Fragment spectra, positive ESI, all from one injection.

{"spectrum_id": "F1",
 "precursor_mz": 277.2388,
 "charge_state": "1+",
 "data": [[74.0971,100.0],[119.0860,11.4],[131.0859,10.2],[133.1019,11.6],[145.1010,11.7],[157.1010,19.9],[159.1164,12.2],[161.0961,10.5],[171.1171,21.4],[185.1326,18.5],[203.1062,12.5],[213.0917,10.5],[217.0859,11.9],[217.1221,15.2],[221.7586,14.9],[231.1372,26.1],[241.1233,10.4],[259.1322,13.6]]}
Small ions: 74.0971 C4H12N+. Formula candidates: C16H29N4+ (score 0.08, explains 33%). RT 6.4 min.

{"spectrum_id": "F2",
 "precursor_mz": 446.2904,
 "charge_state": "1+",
 "data": [[57.0707,10.8,"C4H9+"],[74.0971,100.0,"C4H12N+"],[79.9736,4.3],[101.8912,4.7],[303.3369,7.0]]}
Ion formula probably C26H40NO5+. Another ion of the same compound would help confirm this. Confidence 0.63. RT 8.5 min.

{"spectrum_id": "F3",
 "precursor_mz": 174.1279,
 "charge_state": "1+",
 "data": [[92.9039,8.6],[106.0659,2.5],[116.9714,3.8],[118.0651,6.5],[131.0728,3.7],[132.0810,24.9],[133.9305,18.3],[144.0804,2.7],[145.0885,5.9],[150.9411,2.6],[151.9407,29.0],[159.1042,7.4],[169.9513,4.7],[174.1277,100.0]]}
Ion formula C12H16N+; adduct and structure open. RT 8.1 min.

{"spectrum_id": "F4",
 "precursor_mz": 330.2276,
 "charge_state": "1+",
 "data": [[57.0707,7.9,"C4H9+"],[74.0970,100.0,"C4H12N+"],[217.8412,13.1],[284.1363,4.4],[303.3390,5.0]]}
Ion formula probably C17H32NO5+. Confidence 0.61. RT 3.7 min.

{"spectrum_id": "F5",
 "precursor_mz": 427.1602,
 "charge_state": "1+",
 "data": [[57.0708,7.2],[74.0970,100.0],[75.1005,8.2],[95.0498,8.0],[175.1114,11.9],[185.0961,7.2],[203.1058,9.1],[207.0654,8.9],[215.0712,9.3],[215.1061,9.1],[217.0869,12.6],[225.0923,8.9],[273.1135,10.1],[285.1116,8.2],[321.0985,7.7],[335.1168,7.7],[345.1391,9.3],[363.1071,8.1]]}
Ion formula probably C20H27O10+. Another ion of the same compound would help confirm this. Much of the strong signal is not assigned to this ion. RT 2.9 min.

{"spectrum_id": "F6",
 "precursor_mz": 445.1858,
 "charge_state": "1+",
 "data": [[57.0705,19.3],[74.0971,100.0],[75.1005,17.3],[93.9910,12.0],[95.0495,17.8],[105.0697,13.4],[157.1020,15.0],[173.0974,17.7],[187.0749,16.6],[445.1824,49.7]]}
Small ions: 157.1020 C12H13+, 95.0495 C6H7O+, 74.0971 C4H12N+, 57.0705 C4H9+. RT 6.5 min.

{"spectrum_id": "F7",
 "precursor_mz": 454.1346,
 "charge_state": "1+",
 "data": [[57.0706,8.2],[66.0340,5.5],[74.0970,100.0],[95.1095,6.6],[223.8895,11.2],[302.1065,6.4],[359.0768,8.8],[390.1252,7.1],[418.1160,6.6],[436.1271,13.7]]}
Small ions: 74.0970 C4H12N+, 66.0340 C4H4N+. RT 2.2 min.

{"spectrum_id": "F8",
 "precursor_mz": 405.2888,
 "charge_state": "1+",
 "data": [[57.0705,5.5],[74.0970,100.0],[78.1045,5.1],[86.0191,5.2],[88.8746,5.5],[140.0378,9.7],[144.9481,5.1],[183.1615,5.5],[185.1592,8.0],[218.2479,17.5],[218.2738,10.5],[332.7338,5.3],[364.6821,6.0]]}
Small ions: 74.0970 C4H12N+, 57.0705 C4H9+. RT 8.9 min.

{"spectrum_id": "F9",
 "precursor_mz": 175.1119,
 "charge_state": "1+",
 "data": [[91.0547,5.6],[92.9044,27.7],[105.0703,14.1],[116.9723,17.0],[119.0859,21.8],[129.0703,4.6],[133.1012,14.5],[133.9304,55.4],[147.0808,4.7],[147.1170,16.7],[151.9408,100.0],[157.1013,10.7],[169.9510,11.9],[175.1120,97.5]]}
Ion formula C12H15O+; adduct and structure open. Much of the strong signal is not assigned to this ion. RT 8.2 min.

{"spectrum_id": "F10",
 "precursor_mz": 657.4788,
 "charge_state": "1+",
 "data": [[57.0343,7.7,"C3H5O+"],[59.0499,100.0,"C3H7O+"],[74.0973,12.1],[99.0808,6.2,"C6H11O+"],[100.8545,6.1],[117.0915,13.9,"C6H13O2+"],[144.9630,4.5],[147.1465,5.1],[217.8449,20.0],[277.0192,4.6],[303.3127,6.9],[303.3477,6.3],[583.8781,6.0],[628.2228,4.9]]}
Likely PPG (11), CC(O)COC(C)COC(C)COC(C)COC(C)COC(C)COC(C)COC(C)COC(C)COC(C)COC(C)CO (C33H68O12, [M+H]+). Likely class: Organooxygen compounds. This scan alone may not settle the call. Confidence 0.86. RT 8.9 min.
Candidates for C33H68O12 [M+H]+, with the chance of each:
PPG (11), CC(O)COC(C)COC(C)COC(C)COC(C)COC(C)COC(C)COC(C)COC(C)COC(C)COC(C)CO, p=0.86
not listed, p=0.14

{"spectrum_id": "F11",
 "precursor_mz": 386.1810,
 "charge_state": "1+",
 "data": [[57.0706,8.6,"C4H9+"],[74.0971,100.0,"C4H12N+"],[89.0604,4.0,"C4H9O2+"],[218.9697,11.0],[305.1035,5.6,"C16H17O6+ (C2H11NO2 lost)"],[351.1490,4.5]]}
Ion formula probably C18H28NO8+. Confidence 0.90. RT 2.9 min.

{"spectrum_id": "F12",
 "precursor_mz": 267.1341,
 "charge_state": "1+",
 "data": [[59.0498,45.4,"C3H7O+"],[89.0603,27.2,"C4H9O2+ (C9H10N2O2 lost)"],[105.0704,7.8,"C8H9+ (C5H10N2O4 lost)"],[107.0859,7.7,"C8H11+ (C5H8N2O4 lost)"],[117.0549,100.0,"C5H9O3+ (C8H10N2O lost)"],[133.0652,9.2,"C9H9O+ (C4H10N2O3 lost)"],[147.0807,10.8,"C10H11O+ (C3H8N2O3 lost)"],[149.0962,8.2,"C10H13O+ (C3H6N2O3 lost)"],[161.0598,9.5,"C10H9O2+ (C3H10N2O2 lost)"],[175.0757,13.6,"C11H11O2+ (C2H8N2O2 lost)"],[203.0696,7.8],[204.1021,7.8,"C12H14NO2+ (CH5NO2 lost)"],[206.1545,8.6],[221.1291,12.7,"C12H17N2O2+ (CH2O2 lost)"],[222.1121,12.5],[249.1240,15.5,"C13H17N2O3+ (H2O lost)"],[250.1072,7.9],[267.1348,42.1,"C13H19N2O4+ (precursor)"]]}
Ion formula probably C13H19N2O4+. Confidence 0.77. RT 2.6 min.

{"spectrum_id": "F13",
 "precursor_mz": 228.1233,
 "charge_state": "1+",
 "data": [[57.0708,11.5,"C4H9+ (C7H9NO4 lost)"],[59.0498,100.0,"C3H7O+ (C8H11NO3 lost)"],[79.0552,11.0,"C6H7+ (C5H11NO4 lost)"],[82.0656,16.4,"C5H8N+ (C6H10O4 lost)"],[96.0817,10.8,"C6H10N+ (C5H8O4 lost)"],[108.0811,10.0,"C7H10N+ (C4H8O4 lost)"],[110.0607,49.8,"C6H8NO+ (C5H10O3 lost)"],[111.0448,17.9,"C6H7O2+ (C5H11NO2 lost)"],[124.0759,29.3,"C7H10NO+ (C4H8O3 lost)"],[125.0598,24.4,"C7H9O2+ (C4H9NO2 lost)"],[128.0707,18.9,"C6H10NO2+ (C5H8O2 lost)"],[136.0757,19.7,"C8H10NO+ (C3H8O3 lost)"],[138.0916,38.7,"C8H12NO+ (C3H6O3 lost)"],[139.0756,26.8,"C8H11O2+ (C3H7NO2 lost)"],[142.0867,74.2,"C7H12NO2+ (C4H6O2 lost)"],[156.1022,13.2,"C8H14NO2+ (C3H4O2 lost)"],[168.1019,37.6,"C9H14NO2+ (C2H4O2 lost)"],[218.8657,50.0]]}
Ion formula probably C11H18NO4+. Confidence 0.69. RT 2.7 min.

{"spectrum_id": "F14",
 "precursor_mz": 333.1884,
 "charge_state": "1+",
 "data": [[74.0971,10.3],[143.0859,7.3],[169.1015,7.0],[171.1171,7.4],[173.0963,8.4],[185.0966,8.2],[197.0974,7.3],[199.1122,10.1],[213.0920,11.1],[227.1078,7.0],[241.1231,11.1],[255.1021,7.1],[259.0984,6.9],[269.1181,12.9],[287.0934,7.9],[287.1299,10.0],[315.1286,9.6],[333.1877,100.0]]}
Probably not a sample metabolite as such: calcium adduct ion, CaC14H33N2O2S+. Confidence 0.63. RT 3.2 min.

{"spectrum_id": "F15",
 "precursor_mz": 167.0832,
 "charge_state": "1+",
 "data": [[84.9602,6.1],[93.0704,4.1],[107.0859,16.2],[109.0652,6.9],[111.0209,100.0,"C2H8O3P+ (C4H8 lost)"],[121.1014,5.5],[139.0518,10.5,"C4H12O3P+ (C2H4 lost)"],[149.0961,7.5]]}
Ion formula probably C6H16O3P+. Confidence 0.61. RT 3.8 min.

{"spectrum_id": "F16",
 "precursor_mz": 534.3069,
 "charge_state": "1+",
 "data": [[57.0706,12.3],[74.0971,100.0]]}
Small ions: 74.0971 C4H12N+. Formula candidates: C29H44NO8+ (score 0.11, explains 37%). RT 8.1 min.

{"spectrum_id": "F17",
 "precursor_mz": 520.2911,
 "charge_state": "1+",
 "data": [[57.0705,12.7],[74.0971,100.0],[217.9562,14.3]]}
Small ions: 74.0971 C4H12N+, 57.0705 C4H9+. RT 6.9 min.

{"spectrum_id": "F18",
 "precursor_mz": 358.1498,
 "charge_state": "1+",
 "data": [[57.0706,8.6,"C4H9+"],[62.0084,4.3],[74.0971,100.0],[84.0445,4.2],[107.0493,4.3,"C7H7O+"],[109.0651,4.4,"C7H9O+"],[175.0738,4.4],[231.1014,6.4,"C14H15O3+ (C2H9NO5 lost)"],[259.0935,5.3],[271.1354,4.2],[277.1065,8.2],[295.1199,6.1],[323.1111,6.3]]}
Ion formula probably C16H24NO8+. Confidence 0.68. RT 3.3 min.

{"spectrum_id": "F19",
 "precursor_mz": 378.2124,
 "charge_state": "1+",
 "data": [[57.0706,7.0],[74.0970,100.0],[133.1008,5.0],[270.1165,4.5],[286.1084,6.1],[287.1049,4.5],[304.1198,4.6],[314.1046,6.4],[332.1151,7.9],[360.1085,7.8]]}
Small ions: 74.0970 C4H12N+. Formula candidates: C17H32NO8+ (score 0.08, explains 32%). RT 2.6 min.

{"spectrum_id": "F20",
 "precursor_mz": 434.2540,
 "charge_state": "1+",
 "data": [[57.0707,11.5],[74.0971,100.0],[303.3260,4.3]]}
Small ions: 74.0971 C4H12N+. Formula candidates: C24H36NO6+ (score 0.35, explains 43%). RT 6.2 min.

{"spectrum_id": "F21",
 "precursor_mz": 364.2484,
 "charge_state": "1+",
 "data": [[57.0706,11.2,"C4H9+"],[58.0263,5.0],[74.0971,100.0,"C4H12N+"],[149.8517,4.9],[219.9874,18.5],[239.0571,4.7],[259.1680,10.3],[274.8010,6.0]]}
Ion formula C21H34NO4+; adduct and structure open. This scan alone may not settle the call. Confidence 0.97. RT 8.2 min.
Candidates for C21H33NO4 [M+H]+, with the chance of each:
CC(C)(C)c1cc(C=CC(=O)N(CCO)CCO)cc(C(C)(C)C)c1O (in silico), p=0.19
not listed, p=0.81

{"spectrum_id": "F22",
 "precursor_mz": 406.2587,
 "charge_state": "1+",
 "data": [[57.0706,13.4,"C4H9+"],[74.0970,100.0,"C4H12N+"],[217.1020,18.5,"C17H13+ (C6H23NO5 lost)"],[217.1277,7.8],[303.3212,6.9]]}
Ion formula probably C23H36NO5+. Confidence 0.57. RT 7.5 min.

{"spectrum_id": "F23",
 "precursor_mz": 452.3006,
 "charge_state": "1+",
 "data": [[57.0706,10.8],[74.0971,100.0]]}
Small ions: 74.0971 C4H12N+. Formula candidates: C25H42NO6+ (score 0.29, explains 40%). RT 7.8 min.

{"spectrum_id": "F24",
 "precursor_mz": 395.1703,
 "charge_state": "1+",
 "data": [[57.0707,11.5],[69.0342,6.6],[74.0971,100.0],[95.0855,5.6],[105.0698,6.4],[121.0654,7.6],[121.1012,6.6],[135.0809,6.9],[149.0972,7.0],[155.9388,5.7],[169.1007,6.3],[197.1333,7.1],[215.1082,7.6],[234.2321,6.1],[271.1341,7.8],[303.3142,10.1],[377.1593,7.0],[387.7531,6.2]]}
Ion formula probably C20H27O8+. Much of the strong signal is not assigned to this ion. RT 6.7 min.

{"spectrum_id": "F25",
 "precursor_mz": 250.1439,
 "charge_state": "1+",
 "data": [[110.0602,7.6,"C6H8NO+ (C8H12O2 lost)"],[116.9753,6.9],[119.0861,7.4,"C9H11+ (C5H9NO3 lost)"],[138.0550,100.0,"C7H8NO2+ (C7H12O lost)"],[158.1046,7.5],[176.1060,7.3],[188.1068,11.9,"C12H14NO+ (C2H6O2 lost)"],[190.0862,12.7,"C11H12NO2+ (C3H8O lost)"],[204.1021,22.8,"C12H14NO2+ (C2H6O lost)"],[204.1356,7.9],[205.1187,18.1],[206.1169,31.2],[216.8468,19.7],[216.8731,28.5],[232.0981,9.9],[232.1344,10.4,"C14H18NO2+ (H2O lost)"],[233.1122,15.9],[250.1431,80.7,"C14H20NO3+ (precursor)"]]}
Ion formula probably C14H20NO3+. The call may need more than this one scan. Confidence 0.80. RT 4.0 min.

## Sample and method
Source given for the study: environmental samples
Instrument: Q Exactive HF
Preparation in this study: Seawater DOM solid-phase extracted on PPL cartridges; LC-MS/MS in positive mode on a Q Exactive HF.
Study design: Dissolved organic matter extracted from seawater by PPL solid-phase extraction was profiled by untargeted LC-MS/MS in positive mode. Samples include ocean casts and shipboard incubation experiments (E1-E3) with time zero and final or later time points.
Method: LC-MS/MS positive mode, Q Exactive HF
Material: seawater dissolved organic matter
Extract: PPL solid-phase extraction
Setting: ocean cast 12
Study: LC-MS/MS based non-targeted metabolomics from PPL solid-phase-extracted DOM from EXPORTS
Keywords: DOM, LC-MS/MS
